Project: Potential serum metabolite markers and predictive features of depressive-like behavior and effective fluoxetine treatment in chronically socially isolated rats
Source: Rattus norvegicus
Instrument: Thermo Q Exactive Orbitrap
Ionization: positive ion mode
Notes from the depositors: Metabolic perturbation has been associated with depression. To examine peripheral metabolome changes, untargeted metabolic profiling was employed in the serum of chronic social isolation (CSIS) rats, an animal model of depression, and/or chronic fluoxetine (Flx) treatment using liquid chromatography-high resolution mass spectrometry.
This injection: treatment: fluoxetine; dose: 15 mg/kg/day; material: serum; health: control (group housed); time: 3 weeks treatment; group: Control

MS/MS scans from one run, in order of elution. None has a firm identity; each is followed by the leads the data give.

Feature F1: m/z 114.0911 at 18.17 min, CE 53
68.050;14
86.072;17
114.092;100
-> Likely formula C6H11NO ([M+H]+, ion C6H12NO+). The spectrum may be mixed.

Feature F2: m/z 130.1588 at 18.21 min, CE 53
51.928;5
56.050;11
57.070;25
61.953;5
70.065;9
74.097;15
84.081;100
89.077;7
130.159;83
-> Tentative composition C8H20N+. The spectrum may be mixed.

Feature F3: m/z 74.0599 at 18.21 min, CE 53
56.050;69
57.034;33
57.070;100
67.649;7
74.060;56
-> Likely formula C3H7NO ([M+H]+, ion C3H8NO+). The spectrum may be mixed.
Peak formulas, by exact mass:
74.060 C3H8NO+ precursor
57.034 C3H5O+ (loss of NH3)
56.050 C3H6N+ (loss of H2O)
Structure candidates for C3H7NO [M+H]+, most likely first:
Aminoacetone, CC(=O)CN: 0.51
something else: 0.49

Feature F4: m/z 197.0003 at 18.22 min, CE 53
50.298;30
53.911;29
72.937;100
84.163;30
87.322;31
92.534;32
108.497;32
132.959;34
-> Likely iron adduct ion: FeC6H9N2O2+. This scan alone may not settle the call.

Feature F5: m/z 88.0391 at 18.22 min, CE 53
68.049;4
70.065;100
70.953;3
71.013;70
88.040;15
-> Composition C3H6NO2+; not identified further. The spectrum may be mixed.

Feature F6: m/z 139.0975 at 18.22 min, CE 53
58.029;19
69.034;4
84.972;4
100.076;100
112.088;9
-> Composition C6H11N4+; not identified further. This scan alone may not settle the call. Much of the strong signal is not assigned to this ion.

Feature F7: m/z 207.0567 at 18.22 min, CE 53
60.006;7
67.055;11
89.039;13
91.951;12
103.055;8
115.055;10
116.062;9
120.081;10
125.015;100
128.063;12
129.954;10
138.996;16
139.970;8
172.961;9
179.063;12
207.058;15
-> Losses from the precursor: CO to 179.063, C5H8 to 138.996. Formula candidates: C12H12ClO+ 0.93. If C12H12ClO+: assigned ions: 179.063 C11H12Cl+, 138.996 C7H4ClO+, 125.015 C7H6Cl+, 115.055 C9H7+, 103.055 C8H7+, 89.039 C7H5+, 67.055 C5H7+.

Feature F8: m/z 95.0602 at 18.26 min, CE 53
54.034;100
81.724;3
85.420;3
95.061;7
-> Composition C5H7N2+; not identified further. This scan alone may not settle the call.
Peak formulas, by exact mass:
95.061 C5H7N2+ precursor
54.034 C3H4N+ (loss of C2H3N)

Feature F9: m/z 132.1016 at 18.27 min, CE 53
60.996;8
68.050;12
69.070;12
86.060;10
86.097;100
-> Likely formula C6H13NO2 ([M+H]+, ion C6H14NO2+). Class: Carboxylic acids and derivatives.
Peak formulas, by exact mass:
86.097 C5H12N+ (loss of CH2O2)
86.060 C4H8NO+ (loss of C2H6O)
69.070 C5H9+ (loss of CH5NO2)
68.050 C4H6N+ (loss of C2H8O2)
Structure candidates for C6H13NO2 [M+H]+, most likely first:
Leucine, CC(C)CC(N)C(=O)O: 0.27
something else: 0.73

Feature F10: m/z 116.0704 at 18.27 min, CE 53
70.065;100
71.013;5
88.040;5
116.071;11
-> Likely formula C5H9NO2 ([M+H]+, ion C5H10NO2+). Class: Carboxylic acids and derivatives.
Peak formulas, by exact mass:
116.071 C5H10NO2+ precursor
88.040 C3H6NO2+ (loss of C2H4)
71.013 C3H3O2+ (loss of C2H7N)
70.065 C4H8N+ (loss of CH2O2)
Structure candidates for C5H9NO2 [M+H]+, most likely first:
Proline, O=C(O)C1CCCN1: 0.34
something else: 0.66

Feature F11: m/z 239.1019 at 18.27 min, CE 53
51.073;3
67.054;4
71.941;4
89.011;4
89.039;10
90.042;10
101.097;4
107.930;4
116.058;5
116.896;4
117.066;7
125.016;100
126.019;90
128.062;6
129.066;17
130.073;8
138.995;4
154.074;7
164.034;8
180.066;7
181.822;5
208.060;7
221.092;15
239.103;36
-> Composition C13H17ClNO+; not identified further. The selected precursor is its M+1 isotope peak.

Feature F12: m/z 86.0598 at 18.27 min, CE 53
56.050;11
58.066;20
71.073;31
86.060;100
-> Likely formula C4H7NO ([M+H]+, ion C4H8NO+). The spectrum may be mixed.
Peak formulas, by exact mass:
86.060 C4H8NO+ precursor
58.066 C3H8N+ (loss of CO)
56.050 C3H6N+ (loss of CH2O)
Structure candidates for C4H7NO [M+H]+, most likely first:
2-Pyrrolidinone, OC1=NCCC1: 0.07
1-(aziridin-1-yl)ethanone, CC(=O)N1CC1: 0.04
something else: 0.89

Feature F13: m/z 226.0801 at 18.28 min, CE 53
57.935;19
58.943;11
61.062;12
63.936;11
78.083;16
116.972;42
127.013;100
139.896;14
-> Composition C12H15ClNO+; not identified further. The selected precursor is its M+2 isotope peak.

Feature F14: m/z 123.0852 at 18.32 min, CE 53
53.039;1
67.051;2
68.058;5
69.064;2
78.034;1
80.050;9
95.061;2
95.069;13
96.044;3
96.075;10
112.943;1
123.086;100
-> Losses from the precursor: HCN to 96.075.

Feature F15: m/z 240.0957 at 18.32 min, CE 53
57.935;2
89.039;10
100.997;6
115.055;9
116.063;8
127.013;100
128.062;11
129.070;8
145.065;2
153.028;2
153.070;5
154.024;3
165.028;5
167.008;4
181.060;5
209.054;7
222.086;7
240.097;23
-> Composition C13H17ClNO+; not identified further. The selected precursor is its M+2 isotope peak.

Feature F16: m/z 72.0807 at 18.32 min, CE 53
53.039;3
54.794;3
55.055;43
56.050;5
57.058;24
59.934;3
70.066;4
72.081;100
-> Likely formula C4H9N ([M+H]+, ion C4H10N+).
Peak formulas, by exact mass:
72.081 C4H10N+ precursor
56.050 C3H6N+ (loss of CH4)
55.055 C4H7+ (loss of NH3)
Structure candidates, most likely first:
Pyrrolidine, C1CCNC1 as [M+H]+: 0.12
1-amino-2-methylpropan-2-ol, CC(C)(O)CN as [M+H-H2O]+: 0.05
something else: 0.83

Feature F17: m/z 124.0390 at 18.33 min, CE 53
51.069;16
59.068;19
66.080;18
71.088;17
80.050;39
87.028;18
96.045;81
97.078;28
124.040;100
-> Tentatively nicotinic acid, O=C(O)c1cccnc1 (C6H5NO2, [M+H]+). The spectrum may be mixed.
Peak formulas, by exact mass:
124.040 C6H6NO2+ precursor
96.045 C5H6NO+ (loss of CO)
80.050 C5H6N+ (loss of CO2)
Structure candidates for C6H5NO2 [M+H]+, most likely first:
nicotinic acid, O=C(O)c1cccnc1: 0.56
Isonicotinic acid, O=C(O)c1ccncc1: 0.18
2-Hydroxy-4-imino-2,5-cyclohexadienone, NC1=CC(=O)C(=O)C=C1: 0.03
something else: 0.23

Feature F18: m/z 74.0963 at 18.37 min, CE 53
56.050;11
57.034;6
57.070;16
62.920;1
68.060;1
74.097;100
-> Composition C4H12N+; not identified further.

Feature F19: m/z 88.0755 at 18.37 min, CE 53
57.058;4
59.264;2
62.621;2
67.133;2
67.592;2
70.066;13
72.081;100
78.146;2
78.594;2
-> Likely formula C4H9NO ([M+H]+, ion C4H10NO+).
